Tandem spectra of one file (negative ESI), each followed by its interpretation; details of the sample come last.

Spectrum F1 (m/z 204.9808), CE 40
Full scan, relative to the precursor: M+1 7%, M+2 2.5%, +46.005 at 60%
125.0246 100 C6H5O3- (SO3 lost); 204.9815 25 C6H5O6S- (precursor); 123.0093 20; 88.9876 20 C2HO4-; 79.9569 17; 97.0291 12 C5H5O2-; 124.0172 12 C6H4O3-•; 80.9649 12 HO3S-; 69.0340 8 C4H5O-; 95.0138 6 C5H3O2-.
Annotation: Tentative composition C6H5O6S-. Confidence 0.80. Retention 4.0 min.
Candidates for C6H6O6S [M-H]-, with the chance of each: 3-Hydroxy-2-methyl-4-pyrone sulfate, Cc1occc(=O)c1OS(=O)(=O)O, p=0.30 | other, p=0.70

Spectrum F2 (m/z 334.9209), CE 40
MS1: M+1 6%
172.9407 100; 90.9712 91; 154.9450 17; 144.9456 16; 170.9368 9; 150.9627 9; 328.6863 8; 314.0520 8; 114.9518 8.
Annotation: Likely inorganic or metal-containing ion. Confidence 0.80. Retention 3.0 min.

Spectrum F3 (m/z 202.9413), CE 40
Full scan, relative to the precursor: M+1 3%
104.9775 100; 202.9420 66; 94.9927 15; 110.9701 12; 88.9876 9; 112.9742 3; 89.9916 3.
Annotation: Likely inorganic or metal-containing ion. Confidence 0.80. Retention 3.3 min.

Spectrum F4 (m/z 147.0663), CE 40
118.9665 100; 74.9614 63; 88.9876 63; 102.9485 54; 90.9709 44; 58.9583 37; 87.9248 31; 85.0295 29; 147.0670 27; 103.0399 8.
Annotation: The ion is C6H11O4-. Much of the strong signal is not assigned to this ion. The spectrum may be mixed. Retention 2.8 min.

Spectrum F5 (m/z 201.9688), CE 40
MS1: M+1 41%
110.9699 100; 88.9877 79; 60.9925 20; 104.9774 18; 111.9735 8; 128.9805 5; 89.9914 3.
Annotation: Likely inorganic or metal-containing ion. Confidence 0.80. Retention 3.3 min.

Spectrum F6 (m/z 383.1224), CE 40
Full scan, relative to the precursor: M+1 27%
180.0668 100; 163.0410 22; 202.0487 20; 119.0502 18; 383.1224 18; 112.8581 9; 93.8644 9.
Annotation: Candidate ion formulas, none certain: C18H18F3N2O4- (80% of fragment height). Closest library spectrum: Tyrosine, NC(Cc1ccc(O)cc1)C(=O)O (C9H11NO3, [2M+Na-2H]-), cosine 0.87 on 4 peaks; too weak to name it. Retention 3.4 min.

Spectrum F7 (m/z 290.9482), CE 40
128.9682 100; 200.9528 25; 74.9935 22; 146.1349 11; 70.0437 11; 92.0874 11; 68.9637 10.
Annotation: Likely inorganic or metal-containing ion. A better scan would help confirm this. Confidence 0.78. Retention 3.7 min.

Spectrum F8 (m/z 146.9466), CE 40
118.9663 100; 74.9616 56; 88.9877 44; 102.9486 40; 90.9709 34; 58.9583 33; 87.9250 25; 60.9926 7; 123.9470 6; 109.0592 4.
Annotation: Likely inorganic or metal-containing ion. Confidence 0.80. The spectrum may be mixed. Retention 3.8 min.

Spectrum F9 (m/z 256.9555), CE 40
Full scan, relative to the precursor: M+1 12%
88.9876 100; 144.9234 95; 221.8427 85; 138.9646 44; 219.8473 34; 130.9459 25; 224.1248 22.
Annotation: Likely inorganic or metal-containing ion. Confidence 0.80. Retention 2.8 min.

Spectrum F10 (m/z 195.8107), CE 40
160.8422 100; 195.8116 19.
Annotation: Likely inorganic or metal-containing ion. Confidence 0.80. Retention 4.0 min.

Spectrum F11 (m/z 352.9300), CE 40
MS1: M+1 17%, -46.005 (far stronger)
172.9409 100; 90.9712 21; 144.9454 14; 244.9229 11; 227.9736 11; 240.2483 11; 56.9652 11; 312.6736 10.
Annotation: Likely inorganic or metal-containing ion. Confidence 0.80. Retention 3.7 min.

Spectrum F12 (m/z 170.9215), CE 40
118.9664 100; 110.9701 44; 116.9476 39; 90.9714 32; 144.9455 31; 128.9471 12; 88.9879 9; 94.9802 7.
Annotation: Likely inorganic or metal-containing ion. Confidence 0.65. Retention 3.5 min.

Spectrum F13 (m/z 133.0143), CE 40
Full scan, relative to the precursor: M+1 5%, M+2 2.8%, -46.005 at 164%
61.0096 100; 71.0135 94 C3H3O2- (CH2O3 lost); 89.0239 18 C3H5O3- (CO2 lost); 87.0087 18 C3H3O3- (CH2O2 lost); 78.9588 13; 133.0148 11 C4H5O5- (precursor); 96.9696 10; 124.0734 9; 59.0134 9 C2H3O2- (C2H2O3 lost).
Annotation: The ion is C4H5O5-. Confidence 1.00. Retention 3.8 min.

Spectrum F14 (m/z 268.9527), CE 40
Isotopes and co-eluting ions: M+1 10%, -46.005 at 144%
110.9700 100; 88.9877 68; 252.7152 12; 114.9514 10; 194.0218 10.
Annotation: Likely inorganic or metal-containing ion. Confidence 0.80. Retention 3.0 min.

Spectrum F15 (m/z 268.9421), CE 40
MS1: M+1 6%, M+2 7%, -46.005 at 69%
109.0295 100 C6H5O2-; 188.9867 94 C6H5O5S- (SO3 lost); 80.9648 35 HO3S-; 79.9571 17; 108.0214 15 C6H4O2-•; 88.9879 6 C2HO4-; 110.9700 6.
Annotation: Tentative composition C6H5O8S2-. Confidence 0.77. Retention 4.0 min.

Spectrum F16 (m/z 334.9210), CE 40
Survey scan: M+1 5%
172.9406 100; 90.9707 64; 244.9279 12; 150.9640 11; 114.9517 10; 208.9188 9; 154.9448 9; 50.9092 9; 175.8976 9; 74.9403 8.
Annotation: Likely inorganic or metal-containing ion. Confidence 0.80. Retention 3.5 min.

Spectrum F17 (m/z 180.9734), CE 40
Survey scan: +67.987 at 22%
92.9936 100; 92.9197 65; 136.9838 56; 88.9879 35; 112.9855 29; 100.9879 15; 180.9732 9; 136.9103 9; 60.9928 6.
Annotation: Likely inorganic or metal-containing ion. Confidence 0.80. Retention 3.1 min.

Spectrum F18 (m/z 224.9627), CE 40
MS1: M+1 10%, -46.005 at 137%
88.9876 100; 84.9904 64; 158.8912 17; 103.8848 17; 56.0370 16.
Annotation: Likely inorganic or metal-containing ion. Confidence 0.65. Retention 3.2 min.

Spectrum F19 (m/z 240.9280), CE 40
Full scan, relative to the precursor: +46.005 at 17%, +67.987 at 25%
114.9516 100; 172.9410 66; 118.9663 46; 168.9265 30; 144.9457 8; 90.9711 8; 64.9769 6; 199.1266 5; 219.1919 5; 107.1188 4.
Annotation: Likely inorganic or metal-containing ion. Confidence 0.80. Retention 3.9 min.

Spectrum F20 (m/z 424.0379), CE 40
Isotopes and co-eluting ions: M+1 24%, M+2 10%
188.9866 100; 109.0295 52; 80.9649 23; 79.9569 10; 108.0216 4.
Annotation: Likely inorganic or metal-containing ion. Confidence 0.80. Retention 4.0 min.

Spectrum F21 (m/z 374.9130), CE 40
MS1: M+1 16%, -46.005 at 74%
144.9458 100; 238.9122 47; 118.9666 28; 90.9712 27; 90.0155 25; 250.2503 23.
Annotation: Likely inorganic or metal-containing ion. Confidence 0.80. Retention 3.6 min.

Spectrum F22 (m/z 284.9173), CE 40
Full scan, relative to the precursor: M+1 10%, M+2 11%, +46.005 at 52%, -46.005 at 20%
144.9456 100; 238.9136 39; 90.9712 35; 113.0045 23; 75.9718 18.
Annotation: Likely inorganic or metal-containing ion. Confidence 0.65. Retention 2.6 min.

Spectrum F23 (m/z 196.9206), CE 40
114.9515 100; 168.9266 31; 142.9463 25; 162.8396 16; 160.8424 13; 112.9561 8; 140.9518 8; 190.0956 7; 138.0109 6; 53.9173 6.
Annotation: Likely inorganic or metal-containing ion. Confidence 0.80. Retention 3.6 min.

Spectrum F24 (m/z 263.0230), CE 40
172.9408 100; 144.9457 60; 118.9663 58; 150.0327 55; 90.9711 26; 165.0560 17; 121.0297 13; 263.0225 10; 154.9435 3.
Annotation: Likely inorganic or metal-containing ion. Confidence 0.80. The spectrum may be mixed. Retention 3.6 min.

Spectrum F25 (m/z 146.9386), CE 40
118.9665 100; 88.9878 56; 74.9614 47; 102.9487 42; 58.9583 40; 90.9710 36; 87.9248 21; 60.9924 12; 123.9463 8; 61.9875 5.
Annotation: Likely inorganic or metal-containing ion. Confidence 0.80. The spectrum may be mixed. Retention 3.3 min.

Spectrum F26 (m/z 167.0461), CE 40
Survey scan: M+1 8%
70.0293 100 C3H4NO- (C4H3NO2 lost); 167.0466 40 C7H7N2O3- (precursor); 123.0566 9 C6H7N2O- (CO2 lost); 138.9296 8.
Annotation: Tentative composition C7H7N2O3-. Confidence 0.53. Retention 2.8 min.
Candidates for C7H8N2O3 [M-H]-, with the chance of each: 4-(2-cyanoethylamino)-4-oxobut-2-enoic acid, N#CCCNC(=O)C=CC(=O)O, p=0.35 | N-(prop-2-enoylcarbamoyl)prop-2-enamide, C=CC(=O)NC(=O)NC(=O)C=C, p=0.05 | other, p=0.60

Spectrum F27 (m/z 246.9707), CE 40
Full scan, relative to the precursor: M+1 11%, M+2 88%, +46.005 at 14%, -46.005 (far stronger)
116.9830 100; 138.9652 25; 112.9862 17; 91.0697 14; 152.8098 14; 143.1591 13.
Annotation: Likely inorganic or metal-containing ion. Confidence 0.65. Retention 3.1 min.

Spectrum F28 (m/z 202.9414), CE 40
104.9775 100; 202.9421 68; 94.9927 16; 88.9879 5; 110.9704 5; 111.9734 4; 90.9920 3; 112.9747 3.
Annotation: Likely inorganic or metal-containing ion. Confidence 0.80. Retention 2.9 min.

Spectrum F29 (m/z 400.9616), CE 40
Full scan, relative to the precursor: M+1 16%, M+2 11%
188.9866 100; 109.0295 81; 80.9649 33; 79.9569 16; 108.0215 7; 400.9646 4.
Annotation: Likely inorganic or metal-containing ion. Confidence 0.80. Retention 4.0 min.

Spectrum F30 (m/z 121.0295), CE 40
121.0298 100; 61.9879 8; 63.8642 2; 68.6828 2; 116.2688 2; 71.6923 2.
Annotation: The ion is C7H5O2-. A better scan would help confirm this. Retention 3.4 min.

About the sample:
Source: Canis lupus familiaris
Acquired on: Thermo Q Exactive Orbitrap
This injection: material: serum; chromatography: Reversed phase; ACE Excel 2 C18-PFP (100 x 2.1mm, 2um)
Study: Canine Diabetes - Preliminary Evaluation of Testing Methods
